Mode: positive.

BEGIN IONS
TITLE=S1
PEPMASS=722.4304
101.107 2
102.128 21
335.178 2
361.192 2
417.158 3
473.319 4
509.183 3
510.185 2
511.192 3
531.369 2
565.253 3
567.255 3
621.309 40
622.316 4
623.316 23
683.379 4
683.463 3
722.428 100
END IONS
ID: Fragments with one fitting formula: 102.128 C6H16N+, 101.107 C5H13N2+. tR 277 s.

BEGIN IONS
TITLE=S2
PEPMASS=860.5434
184.073 16 C5H15NO4P+
361.273 15 C23H37O3+
385.275 15 C25H37O3+
695.404 8
695.500 100
750.508 85 C42H73NO8P+ (loss of C6H6O2)
843.524 4
860.552 9 C48H79NO10P+ (precursor)
END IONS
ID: Ion formula probably C48H79NO10P+. tR 279 s.

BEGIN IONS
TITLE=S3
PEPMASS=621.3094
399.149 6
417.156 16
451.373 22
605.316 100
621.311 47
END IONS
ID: Ion formula C33H51O7P2+; adduct and structure open. A better scan would help confirm this. tR 274 s.

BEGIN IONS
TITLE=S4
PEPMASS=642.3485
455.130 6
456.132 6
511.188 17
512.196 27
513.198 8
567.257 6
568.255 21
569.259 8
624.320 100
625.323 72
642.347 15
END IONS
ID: Losses from the precursor: NH3 to 625.323. tR 284 s.

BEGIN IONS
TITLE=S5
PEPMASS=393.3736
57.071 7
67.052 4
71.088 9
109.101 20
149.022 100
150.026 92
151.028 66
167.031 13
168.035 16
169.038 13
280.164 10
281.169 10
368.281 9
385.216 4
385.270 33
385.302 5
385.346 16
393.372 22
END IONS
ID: Ion formula C26H49O2+; adduct and structure open. Another ion of the same compound would help confirm this. Some main peaks are unassigned, so the spectrum may be mixed. tR 273 s.

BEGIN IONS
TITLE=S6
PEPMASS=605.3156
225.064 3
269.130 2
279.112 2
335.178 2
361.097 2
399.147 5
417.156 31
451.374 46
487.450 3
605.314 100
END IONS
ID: Ion formula probably C33H51O6P2+. A better scan would help confirm this. tR 274 s.

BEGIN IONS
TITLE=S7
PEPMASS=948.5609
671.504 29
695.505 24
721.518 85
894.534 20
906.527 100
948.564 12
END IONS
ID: Tentatively the lipid PI 42:10 (C51H79O13P, [M+NH4]+). tR 287 s.

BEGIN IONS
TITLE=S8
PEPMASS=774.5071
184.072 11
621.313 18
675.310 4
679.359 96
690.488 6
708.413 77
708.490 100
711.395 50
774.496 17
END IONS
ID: Ion formula probably C44H73NO8P+. A better scan would help confirm this. Some main peaks are unassigned, so the spectrum may be mixed. tR 272 s.

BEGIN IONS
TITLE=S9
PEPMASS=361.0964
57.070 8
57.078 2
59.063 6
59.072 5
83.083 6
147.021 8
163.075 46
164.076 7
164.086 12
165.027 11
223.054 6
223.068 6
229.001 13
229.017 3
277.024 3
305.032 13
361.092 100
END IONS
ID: Losses from the precursor: C4H8 to 305.032. Fragments with one fitting formula: 57.070 C4H9+. tR 275 s.

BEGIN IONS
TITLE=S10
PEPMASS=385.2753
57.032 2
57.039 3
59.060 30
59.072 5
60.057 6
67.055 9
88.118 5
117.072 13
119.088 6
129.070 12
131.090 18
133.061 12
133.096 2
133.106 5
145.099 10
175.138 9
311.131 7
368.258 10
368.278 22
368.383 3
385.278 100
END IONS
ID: Fragments with one fitting formula: 133.096 C5H13N2O2+, 129.070 C10H9+, 67.055 C5H7+, 59.060 C2H7N2+, 57.032 C3H5O+. tR 272 s.

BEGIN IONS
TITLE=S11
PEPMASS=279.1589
121.029 8 C7H5O2+ (loss of C9H18O2)
149.023 100 C8H5O3+ (loss of C8H18O)
205.086 18 C12H13O3+ (loss of C4H10O)
279.159 12 C16H23O4+ (precursor)
END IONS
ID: [M+H]+ of C16H22O4; a weak lead is Dibutyl phthalate, CCCCOC(=O)c1ccccc1C(=O)OCCCC or something close to it. Class: Benzene and substituted derivatives. tR 268 s.
Candidates for C16H22O4 [M+H]+, with the chance of each: Octyl hydrogen phthalate, CCCCCCCCOC(=O)c1ccccc1C(=O)O 0.30; Dibutyl phthalate, CCCCOC(=O)c1ccccc1C(=O)OCCCC 0.14; Diisobutyl phthalate, CC(C)COC(=O)c1ccccc1C(=O)OCC(C)C 0.06; Butyl isobutyl phthalate, CCCCOC(=O)c1ccccc1C(=O)OCC(C)C 0.04; something else 0.46

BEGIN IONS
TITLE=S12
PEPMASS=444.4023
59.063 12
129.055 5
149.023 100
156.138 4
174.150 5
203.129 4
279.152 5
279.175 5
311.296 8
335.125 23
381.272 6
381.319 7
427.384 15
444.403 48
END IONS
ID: Ion formula probably C26H54NO4+. A better scan would help confirm this. tR 268 s.

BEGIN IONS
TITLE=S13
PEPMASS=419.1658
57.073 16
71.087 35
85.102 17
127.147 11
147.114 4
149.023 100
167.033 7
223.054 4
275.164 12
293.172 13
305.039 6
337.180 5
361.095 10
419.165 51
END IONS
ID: Fragments with one fitting formula: 127.147 C9H19+, 85.102 C6H13+, 71.087 C5H11+. tR 275 s.

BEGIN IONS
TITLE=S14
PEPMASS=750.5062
184.073 12 C5H15NO4P+
580.537 5
695.401 9
695.504 100 C40H72O7P+ (loss of C2HNO)
750.510 33 C42H73NO8P+ (precursor)
END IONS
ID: Likely formula C42H72NO8P ([M+H]+, ion C42H73NO8P+). tR 279 s.

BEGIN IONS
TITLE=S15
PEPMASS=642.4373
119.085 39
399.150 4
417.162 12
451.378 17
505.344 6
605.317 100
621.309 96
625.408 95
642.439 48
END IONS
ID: Losses from the precursor: NH3 to 625.408. Fragments with one fitting formula: 119.085 C9H11+. tR 274 s.

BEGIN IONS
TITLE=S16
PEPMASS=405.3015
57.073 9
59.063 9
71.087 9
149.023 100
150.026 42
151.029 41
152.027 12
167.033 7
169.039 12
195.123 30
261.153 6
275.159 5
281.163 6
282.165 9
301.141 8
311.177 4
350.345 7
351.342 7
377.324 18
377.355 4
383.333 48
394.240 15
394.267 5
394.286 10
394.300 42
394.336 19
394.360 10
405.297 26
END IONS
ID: Ion formula probably C25H41O4+. Some main peaks are unassigned, so the spectrum may be mixed. tR 266 s.

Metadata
Source: Mus musculus
Method: QTOF positive mode
Genotype: ABCA1/ABCG1 double knockout, RPE specific (Tyrosinase Cre)
Time: 1 year old
Material: retinal tissue
Sex: male
Data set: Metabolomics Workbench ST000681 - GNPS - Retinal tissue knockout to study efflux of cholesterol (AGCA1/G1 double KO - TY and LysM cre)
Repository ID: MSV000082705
